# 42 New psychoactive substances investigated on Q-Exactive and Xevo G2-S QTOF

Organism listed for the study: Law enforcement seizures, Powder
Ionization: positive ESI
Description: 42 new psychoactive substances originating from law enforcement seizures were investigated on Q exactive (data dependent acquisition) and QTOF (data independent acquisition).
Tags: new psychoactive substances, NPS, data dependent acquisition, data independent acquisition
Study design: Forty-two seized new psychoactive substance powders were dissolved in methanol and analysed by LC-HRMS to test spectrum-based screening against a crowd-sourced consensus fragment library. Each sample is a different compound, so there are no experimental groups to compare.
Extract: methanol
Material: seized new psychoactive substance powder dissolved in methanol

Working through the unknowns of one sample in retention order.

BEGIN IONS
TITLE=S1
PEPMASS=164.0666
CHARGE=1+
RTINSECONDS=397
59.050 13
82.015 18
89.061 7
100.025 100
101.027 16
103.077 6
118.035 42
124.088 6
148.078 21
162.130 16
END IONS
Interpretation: Likely magnesium adduct ion: MgC6H10N3O+. A better scan would help confirm this.

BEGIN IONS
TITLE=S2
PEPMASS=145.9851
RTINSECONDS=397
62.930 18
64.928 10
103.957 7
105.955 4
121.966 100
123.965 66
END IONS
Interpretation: Reads as inorganic or metal-containing ion.

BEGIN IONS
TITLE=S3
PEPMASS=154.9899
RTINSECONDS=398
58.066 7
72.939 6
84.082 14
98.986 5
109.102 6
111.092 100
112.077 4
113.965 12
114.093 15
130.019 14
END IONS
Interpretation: Unknown.

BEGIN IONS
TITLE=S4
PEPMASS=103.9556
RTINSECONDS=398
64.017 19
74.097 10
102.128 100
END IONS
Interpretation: No confident match or formula.

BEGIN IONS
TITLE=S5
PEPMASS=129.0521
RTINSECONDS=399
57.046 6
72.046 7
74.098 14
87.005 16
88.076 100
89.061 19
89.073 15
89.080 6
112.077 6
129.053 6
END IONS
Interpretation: Precursor loses C3H6 to 87.005. By mass alone: 89.061 C4H9O2+.

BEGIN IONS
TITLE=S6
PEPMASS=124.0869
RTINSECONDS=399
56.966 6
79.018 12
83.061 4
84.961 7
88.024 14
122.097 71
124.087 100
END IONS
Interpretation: By mass alone: 83.061 C4H7N2+.

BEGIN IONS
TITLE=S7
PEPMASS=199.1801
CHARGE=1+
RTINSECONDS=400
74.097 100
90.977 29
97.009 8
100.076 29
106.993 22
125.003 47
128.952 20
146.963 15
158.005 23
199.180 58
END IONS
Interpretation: C11H23N2O+; most likely C11H22N2O as [M+H]+. No structure assigned.

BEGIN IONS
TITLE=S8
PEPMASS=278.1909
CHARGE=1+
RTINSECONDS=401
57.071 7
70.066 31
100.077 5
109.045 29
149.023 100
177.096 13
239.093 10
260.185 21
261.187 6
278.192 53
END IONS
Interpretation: By mass alone: 100.077 C5H10NO+, 70.066 C4H8N+, 57.071 C4H9+.

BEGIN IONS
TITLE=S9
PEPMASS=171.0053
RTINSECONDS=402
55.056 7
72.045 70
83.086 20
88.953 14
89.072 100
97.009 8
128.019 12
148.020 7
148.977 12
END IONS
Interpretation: Unknown.

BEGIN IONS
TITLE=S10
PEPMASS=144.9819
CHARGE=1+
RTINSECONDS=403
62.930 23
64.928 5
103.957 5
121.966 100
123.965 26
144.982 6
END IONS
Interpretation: Reads as inorganic or metal-containing ion.

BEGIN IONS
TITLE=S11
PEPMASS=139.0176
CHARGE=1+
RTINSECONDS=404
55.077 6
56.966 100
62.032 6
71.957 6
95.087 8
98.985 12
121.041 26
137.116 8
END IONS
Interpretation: Likely calcium adduct ion: CaC4H7N2O+. A better scan would help confirm this.

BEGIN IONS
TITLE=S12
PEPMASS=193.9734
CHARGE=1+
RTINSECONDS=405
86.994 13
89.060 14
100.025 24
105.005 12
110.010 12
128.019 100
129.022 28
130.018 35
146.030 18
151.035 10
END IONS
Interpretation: Unknown.

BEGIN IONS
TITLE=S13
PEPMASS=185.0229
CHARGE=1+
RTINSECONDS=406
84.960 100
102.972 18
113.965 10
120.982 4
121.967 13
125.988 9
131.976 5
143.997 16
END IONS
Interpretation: Likely calcium adduct ion: CaC6H8N3Na+.

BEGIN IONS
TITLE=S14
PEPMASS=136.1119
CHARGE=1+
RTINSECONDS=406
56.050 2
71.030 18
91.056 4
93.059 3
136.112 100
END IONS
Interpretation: Composition C9H14N+; not identified further.

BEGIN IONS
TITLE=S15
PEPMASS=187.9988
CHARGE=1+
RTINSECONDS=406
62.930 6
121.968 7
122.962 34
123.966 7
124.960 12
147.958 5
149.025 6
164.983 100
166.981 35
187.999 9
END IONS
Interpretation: Reads as inorganic or metal-containing ion.
